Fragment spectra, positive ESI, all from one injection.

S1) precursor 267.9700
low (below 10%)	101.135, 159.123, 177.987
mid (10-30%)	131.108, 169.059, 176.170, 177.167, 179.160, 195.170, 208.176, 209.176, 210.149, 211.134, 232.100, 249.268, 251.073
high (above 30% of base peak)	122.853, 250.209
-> Likely inorganic or metal-containing ion. A better scan would help confirm this. (p = 0.78). Elutes at 10.6 min.

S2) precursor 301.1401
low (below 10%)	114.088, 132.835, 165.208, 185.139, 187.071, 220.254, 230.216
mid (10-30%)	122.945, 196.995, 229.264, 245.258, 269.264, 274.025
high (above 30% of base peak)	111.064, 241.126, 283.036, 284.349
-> The ion is C16H22NaO4+. This ion alone may not settle the call. Much of the strong signal is not assigned to this ion. Elutes at 10.6 min.

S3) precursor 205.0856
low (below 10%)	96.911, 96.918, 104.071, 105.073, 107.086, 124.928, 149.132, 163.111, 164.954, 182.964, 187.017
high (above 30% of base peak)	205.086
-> Best ion formula, uncertain: C12H13O3+. A better scan would help confirm this. Elutes at 10.6 min.

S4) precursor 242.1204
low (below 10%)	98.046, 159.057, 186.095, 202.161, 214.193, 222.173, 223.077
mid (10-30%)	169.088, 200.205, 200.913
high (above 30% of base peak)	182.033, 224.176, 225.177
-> Best ion formula, uncertain: C12H20NO2S+. A better scan would help confirm this. Much of the strong signal is not assigned to this ion. Elutes at 10.7 min.

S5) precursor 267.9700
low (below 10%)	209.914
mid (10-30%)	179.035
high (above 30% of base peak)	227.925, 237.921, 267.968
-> Likely inorganic or metal-containing ion. (p = 0.80). Elutes at 10.7 min.

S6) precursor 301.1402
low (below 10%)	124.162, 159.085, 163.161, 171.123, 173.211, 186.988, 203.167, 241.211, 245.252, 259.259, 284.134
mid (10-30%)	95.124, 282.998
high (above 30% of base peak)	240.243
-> Best ion formula, uncertain: C16H22NaO4+. A better scan would help confirm this. Much of the strong signal is not assigned to this ion. Elutes at 10.8 min.

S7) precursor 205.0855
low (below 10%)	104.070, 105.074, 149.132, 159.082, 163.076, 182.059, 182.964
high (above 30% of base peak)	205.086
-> Best ion formula, uncertain: C12H13O3+. A better scan would help confirm this. Elutes at 10.8 min.

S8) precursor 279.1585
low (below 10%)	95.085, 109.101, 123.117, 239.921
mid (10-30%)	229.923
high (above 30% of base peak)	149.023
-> [M+H]+ of C16H22O4; a weak lead is Dibutyl phthalate, CCCCOC(=O)c1ccccc1C(=O)OCCCC or something close to it. Likely class: Benzene and substituted derivatives. (p = 0.50). Elutes at 10.8 min.
Structure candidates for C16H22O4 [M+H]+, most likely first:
  Dibutyl phthalate, CCCCOC(=O)c1ccccc1C(=O)OCCCC, p=0.50
  Diisobutyl phthalate, CC(C)COC(=O)c1ccccc1C(=O)OCC(C)C, p=0.07
  MEHP, CCCCC(CC)COC(=O)c1ccccc1C(=O)O, p=0.05
  not listed, p=0.38
Peak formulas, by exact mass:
  m/z 95.085 C7H11+ (C9H12O4 lost)
  m/z 109.101 C8H13+ (C8H10O4 lost)
  m/z 123.117 C9H15+ (C7H8O4 lost)
  m/z 149.023 C8H5O3+ (C8H18O lost)

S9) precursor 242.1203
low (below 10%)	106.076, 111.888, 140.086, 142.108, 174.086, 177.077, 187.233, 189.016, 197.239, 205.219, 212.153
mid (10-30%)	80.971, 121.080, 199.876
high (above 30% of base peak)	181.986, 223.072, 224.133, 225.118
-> Best ion formula, uncertain: C12H20NO2S+. A better scan would help confirm this. Much of the strong signal is not assigned to this ion. Elutes at 10.9 min.

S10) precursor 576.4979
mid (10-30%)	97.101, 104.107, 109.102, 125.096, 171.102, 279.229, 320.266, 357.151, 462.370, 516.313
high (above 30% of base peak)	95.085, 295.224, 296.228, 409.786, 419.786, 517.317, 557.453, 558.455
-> Best ion formula, uncertain: C36H66NO4+. This spectrum alone may not be enough to confirm it. Elutes at 10.9 min.

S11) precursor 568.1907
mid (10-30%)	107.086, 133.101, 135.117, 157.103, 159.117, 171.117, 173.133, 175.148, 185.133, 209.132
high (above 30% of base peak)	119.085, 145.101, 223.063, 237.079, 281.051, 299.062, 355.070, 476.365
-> By mass alone: 173.133 C13H17+, 171.117 C13H15+, 159.117 C12H15+, 145.101 C11H13+, 135.117 C10H15+, 133.101 C10H13+, 119.085 C9H11+, 107.086 C8H11+. No formula scored well. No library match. Elutes at 11.0 min.

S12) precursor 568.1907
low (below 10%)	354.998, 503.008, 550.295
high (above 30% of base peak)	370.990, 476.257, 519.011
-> Likely siloxane background ion. A better scan would help confirm this. (p = 0.93). Elutes at 11.0 min.

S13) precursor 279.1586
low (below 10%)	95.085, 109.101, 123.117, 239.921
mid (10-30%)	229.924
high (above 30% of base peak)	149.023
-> [M+H]+ of C16H22O4; a weak lead is Dibutyl phthalate, CCCCOC(=O)c1ccccc1C(=O)OCCCC or something close to it. (p = 0.50). Elutes at 11.0 min.
Structure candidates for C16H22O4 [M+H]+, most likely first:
  Dibutyl phthalate, CCCCOC(=O)c1ccccc1C(=O)OCCCC, p=0.50
  Diisobutyl phthalate, CC(C)COC(=O)c1ccccc1C(=O)OCC(C)C, p=0.07
  MEHP, CCCCC(CC)COC(=O)c1ccccc1C(=O)O, p=0.05
  not listed, p=0.38
Peak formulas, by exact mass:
  m/z 95.085 C7H11+ (C9H12O4 lost)
  m/z 109.101 C8H13+ (C8H10O4 lost)
  m/z 123.117 C9H15+ (C7H8O4 lost)
  m/z 149.023 C8H5O3+ (C8H18O lost)

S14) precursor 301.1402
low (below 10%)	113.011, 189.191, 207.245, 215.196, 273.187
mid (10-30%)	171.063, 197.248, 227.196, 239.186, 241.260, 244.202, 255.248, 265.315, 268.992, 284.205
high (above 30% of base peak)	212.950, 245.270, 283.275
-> Best ion formula, uncertain: C16H22NaO4+. A better scan would help confirm this. Much of the strong signal is not assigned to this ion. Elutes at 11.0 min.

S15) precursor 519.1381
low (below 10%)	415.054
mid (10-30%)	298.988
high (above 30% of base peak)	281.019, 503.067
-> Likely siloxane background ion. A better scan would help confirm this. (p = 0.93). Elutes at 11.1 min.

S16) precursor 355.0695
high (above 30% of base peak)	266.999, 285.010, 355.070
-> Likely siloxane background ion. (p = 0.95). Elutes at 11.1 min.

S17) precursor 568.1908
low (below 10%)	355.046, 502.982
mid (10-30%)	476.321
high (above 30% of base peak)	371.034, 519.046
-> Likely siloxane background ion. A better scan would help confirm this. (p = 0.93). Elutes at 11.1 min.

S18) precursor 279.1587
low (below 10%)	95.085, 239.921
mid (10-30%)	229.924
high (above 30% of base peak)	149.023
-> [M+H]+ of C16H22O4; a weak lead is Dibutyl phthalate, CCCCOC(=O)c1ccccc1C(=O)OCCCC or something close to it. Likely class: Benzene and substituted derivatives. (p = 0.50). Elutes at 11.2 min.
Structure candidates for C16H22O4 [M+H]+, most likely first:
  Dibutyl phthalate, CCCCOC(=O)c1ccccc1C(=O)OCCCC, p=0.50
  Diisobutyl phthalate, CC(C)COC(=O)c1ccccc1C(=O)OCC(C)C, p=0.07
  MEHP, CCCCC(CC)COC(=O)c1ccccc1C(=O)O, p=0.05
  not listed, p=0.38
Peak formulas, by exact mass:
  m/z 95.085 C7H11+ (C9H12O4 lost)
  m/z 149.023 C8H5O3+ (C8H18O lost)

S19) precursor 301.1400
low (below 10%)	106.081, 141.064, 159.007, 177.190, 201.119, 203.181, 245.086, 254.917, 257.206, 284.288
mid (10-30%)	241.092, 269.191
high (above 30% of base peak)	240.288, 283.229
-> The ion is C16H22NaO4+. This ion alone may not settle the call. Much of the strong signal is not assigned to this ion. Elutes at 11.2 min.

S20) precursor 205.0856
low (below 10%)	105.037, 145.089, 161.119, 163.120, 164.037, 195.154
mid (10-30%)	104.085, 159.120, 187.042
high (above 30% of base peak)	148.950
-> Best ion formula, uncertain: C12H13O3+. A better scan would help confirm this. Much of the strong signal is not assigned to this ion. Elutes at 11.2 min.

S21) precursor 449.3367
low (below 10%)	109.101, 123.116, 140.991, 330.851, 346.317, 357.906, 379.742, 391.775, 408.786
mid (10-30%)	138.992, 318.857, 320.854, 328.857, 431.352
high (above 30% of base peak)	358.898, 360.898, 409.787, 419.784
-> Best ion formula, uncertain: C26H45N2O4+. A better scan would help confirm this. Much of the strong signal is not assigned to this ion. Elutes at 11.3 min.

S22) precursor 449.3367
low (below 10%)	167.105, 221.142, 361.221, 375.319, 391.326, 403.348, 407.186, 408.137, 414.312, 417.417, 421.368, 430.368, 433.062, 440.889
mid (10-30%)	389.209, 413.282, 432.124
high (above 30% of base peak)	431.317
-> Best ion formula, uncertain: C26H45N2O4+. A better scan would help confirm this. Much of the strong signal is not assigned to this ion. Elutes at 11.3 min.

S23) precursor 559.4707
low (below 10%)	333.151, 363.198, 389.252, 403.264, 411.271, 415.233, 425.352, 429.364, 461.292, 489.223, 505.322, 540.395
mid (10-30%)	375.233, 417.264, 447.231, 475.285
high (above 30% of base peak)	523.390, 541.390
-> Best ion formula, uncertain: C36H63O4+. A better scan would help confirm this. Much of the strong signal is not assigned to this ion. Elutes at 11.3 min.

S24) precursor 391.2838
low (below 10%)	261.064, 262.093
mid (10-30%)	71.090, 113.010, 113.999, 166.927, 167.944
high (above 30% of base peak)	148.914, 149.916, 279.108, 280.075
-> Best ion formula, uncertain: C24H39O4+. A better scan would help confirm this. Much of the strong signal is not assigned to this ion. Elutes at 11.4 min.

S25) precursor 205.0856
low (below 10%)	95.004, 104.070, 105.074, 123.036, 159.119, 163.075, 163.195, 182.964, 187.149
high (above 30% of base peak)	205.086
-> Best ion formula, uncertain: C12H13O3+. A better scan would help confirm this. Elutes at 11.4 min.

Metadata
Organism: Homo sapiens
MS platform: LTQ Velos ETD
Material: blood plasma
Clinical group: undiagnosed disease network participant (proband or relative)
Method: LC-MS/MS lipidomics, positive mode
Data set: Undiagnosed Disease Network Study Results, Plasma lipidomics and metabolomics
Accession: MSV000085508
